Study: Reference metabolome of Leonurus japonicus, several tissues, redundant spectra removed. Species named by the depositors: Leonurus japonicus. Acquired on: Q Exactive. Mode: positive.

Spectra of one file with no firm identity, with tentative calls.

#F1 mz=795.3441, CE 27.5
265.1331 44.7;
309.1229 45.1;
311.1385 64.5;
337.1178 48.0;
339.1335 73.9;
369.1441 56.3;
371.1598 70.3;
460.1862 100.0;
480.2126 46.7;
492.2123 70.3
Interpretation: No confident match or formula.

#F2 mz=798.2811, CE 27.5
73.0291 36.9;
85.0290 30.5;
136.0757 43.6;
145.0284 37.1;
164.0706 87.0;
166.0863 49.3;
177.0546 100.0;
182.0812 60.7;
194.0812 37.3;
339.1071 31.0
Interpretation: Ion C36H48NO19+, likely [M+H]+ of C36H47NO19; structure open. Estimated probability 0.82.
Peak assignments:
  339.1071 C16H19O8+
  194.0812 C10H12NO3+
  182.0812 C9H12NO3+
  177.0546 C10H9O3+
  166.0863 C9H12NO2+
  164.0706 C9H10NO2+
  145.0284 C9H5O2+
  136.0757 C8H10NO+
  85.0290 C4H5O2+
  73.0291 C3H5O2+

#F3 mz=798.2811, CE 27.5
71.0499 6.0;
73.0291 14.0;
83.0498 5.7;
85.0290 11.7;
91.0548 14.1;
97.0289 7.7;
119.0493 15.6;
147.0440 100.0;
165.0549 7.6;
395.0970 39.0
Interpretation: Ion C36H48NO19+, likely [M+NH4]+ of C36H44O19; structure open. Estimated probability 0.81.
Peak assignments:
  395.0970 C18H19O10+
  165.0549 C9H9O3+
  147.0440 C9H7O2+
  119.0493 C8H7O+
  97.0289 C5H5O2+
  91.0548 C7H7+
  85.0290 C4H5O2+
  83.0498 C5H7O+
  73.0291 C3H5O2+
  71.0499 C4H7O+
